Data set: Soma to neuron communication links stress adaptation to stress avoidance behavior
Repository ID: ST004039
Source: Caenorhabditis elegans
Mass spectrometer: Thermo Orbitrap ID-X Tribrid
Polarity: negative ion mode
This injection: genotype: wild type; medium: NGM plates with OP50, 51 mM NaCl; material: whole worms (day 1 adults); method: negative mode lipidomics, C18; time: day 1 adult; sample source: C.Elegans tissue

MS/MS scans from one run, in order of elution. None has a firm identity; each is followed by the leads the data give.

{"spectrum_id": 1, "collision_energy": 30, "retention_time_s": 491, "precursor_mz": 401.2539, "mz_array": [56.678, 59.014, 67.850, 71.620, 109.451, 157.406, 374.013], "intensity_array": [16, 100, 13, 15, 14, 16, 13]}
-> Ion formula probably C21H37O7-. Another ion of the same compound would help confirm this. Confidence 0.87. The spectrum may be mixed.
Assigned peaks: 59.014 C2H3O2-

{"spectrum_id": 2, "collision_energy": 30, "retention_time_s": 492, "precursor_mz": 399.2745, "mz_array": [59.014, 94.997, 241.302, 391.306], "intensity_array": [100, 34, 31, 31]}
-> Ion formula probably C22H39O6-. Confidence 0.85. The spectrum may be mixed.
Assigned peaks: 59.014 C2H3O2-

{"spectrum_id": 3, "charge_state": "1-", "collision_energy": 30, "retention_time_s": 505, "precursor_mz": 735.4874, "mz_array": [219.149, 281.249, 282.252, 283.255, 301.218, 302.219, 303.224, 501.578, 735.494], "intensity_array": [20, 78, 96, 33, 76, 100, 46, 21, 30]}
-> Ion formula probably C42H70O8P-. The selected precursor is its M+2 isotope peak.

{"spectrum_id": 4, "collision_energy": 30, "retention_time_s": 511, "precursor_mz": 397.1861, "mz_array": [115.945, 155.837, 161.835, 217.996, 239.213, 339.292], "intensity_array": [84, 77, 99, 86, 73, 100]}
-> Ion formula probably C20H29O8-. Another ion of the same compound would help confirm this. Some main peaks are unassigned, so the spectrum may be mixed. The spectrum may be mixed.

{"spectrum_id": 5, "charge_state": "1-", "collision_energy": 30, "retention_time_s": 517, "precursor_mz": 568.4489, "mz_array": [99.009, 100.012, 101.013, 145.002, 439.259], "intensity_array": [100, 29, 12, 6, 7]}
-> Candidate ion formulas, none certain: C33H63NO4P- 0.22.

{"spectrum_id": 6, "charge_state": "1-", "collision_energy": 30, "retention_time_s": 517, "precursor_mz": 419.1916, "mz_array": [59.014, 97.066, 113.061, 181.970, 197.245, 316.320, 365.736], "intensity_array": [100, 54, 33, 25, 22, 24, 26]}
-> Ion formula C19H31O10-; adduct and structure open. A better scan would help confirm this. Confidence 0.92. The spectrum may be mixed.
Assigned peaks: 113.061 C6H9O2- | 97.066 C6H9O- | 59.014 C2H3O2-

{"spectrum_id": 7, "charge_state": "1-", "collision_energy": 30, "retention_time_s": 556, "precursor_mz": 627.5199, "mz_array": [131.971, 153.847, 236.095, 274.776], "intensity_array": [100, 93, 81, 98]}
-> Likely inorganic or metal-containing ion. Confidence 0.65.

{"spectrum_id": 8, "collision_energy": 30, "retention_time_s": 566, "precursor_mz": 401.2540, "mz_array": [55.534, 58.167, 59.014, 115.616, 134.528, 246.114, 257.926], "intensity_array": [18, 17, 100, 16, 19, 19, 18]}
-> Ion formula probably C21H37O7-. Some main peaks are unassigned, so the spectrum may be mixed. The spectrum may be mixed.

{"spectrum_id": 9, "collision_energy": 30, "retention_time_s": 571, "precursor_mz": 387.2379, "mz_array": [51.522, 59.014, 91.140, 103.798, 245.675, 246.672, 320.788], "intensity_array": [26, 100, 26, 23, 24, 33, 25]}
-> Ion formula C20H35O7-; adduct and structure open. Another ion of the same compound would help confirm this. Some main peaks are unassigned, so the spectrum may be mixed. The spectrum may be mixed.

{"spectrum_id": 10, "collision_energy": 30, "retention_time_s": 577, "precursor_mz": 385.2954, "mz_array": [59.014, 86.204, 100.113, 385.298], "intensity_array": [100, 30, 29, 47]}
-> Ion formula probably C22H41O5-. Another ion of the same compound would help confirm this. Confidence 0.89. The spectrum may be mixed.
Assigned peaks: 385.298 C22H41O5- (precursor) | 59.014 C2H3O2-

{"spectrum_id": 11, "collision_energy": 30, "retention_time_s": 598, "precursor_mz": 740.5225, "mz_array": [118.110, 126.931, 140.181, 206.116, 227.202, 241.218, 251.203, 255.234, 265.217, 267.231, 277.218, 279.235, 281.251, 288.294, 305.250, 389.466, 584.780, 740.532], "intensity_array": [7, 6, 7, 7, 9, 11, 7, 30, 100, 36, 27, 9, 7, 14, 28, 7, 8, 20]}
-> Ion formula probably C41H75NO8P-.
Assigned peaks: 740.532 C41H75NO8P- (precursor) | 265.217 C17H29O2- | 255.234 C16H31O2- | 227.202 C14H27O2-

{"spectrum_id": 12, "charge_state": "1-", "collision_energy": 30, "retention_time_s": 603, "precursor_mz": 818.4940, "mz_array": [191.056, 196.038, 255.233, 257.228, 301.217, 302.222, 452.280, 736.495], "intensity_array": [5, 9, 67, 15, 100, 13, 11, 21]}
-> Ion formula probably C43H74NNaO10P-. Another ion of the same compound would help confirm this. Confidence 0.50.
Assigned peaks: 452.280 C28H38NO4- | 301.217 C20H29O2- | 257.228 C19H29- | 255.233 C16H31O2- | 191.056 C7H11O6-

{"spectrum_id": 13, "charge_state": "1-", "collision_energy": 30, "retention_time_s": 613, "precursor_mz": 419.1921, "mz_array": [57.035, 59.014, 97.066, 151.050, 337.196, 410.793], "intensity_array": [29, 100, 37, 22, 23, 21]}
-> Ion formula probably C19H31O10-. Another ion of the same compound would help confirm this. Confidence 0.87. The spectrum may be mixed.
Assigned peaks: 97.066 C6H9O- | 59.014 C2H3O2- | 57.035 C3H5O-

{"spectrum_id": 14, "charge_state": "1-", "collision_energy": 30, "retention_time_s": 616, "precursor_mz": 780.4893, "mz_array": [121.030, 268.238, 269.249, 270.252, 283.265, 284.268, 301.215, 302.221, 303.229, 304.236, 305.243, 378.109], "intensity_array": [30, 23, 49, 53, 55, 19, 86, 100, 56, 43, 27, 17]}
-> Ion formula probably C43H72O10P-. The selected precursor is its M+1 isotope peak.

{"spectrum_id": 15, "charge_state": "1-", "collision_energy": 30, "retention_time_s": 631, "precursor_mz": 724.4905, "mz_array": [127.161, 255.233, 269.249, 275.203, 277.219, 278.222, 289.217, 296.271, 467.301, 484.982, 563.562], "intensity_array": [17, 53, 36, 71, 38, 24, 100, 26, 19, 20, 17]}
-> Ion C40H71NO8P-, likely [M-H]- of C40H72NO8P; structure open. Likely class: Glycerophospholipids. Confidence 0.87.
Assigned peaks: 289.217 C19H29O2- | 269.249 C17H33O2- | 255.233 C16H31O2-

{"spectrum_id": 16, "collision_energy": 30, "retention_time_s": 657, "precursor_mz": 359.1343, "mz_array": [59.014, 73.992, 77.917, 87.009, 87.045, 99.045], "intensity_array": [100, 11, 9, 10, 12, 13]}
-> Ion formula probably C16H23O9-. Confidence 0.66. The spectrum may be mixed.
Assigned peaks: 99.045 C5H7O2- | 87.045 C4H7O2- | 87.009 C3H3O3- | 59.014 C2H3O2-
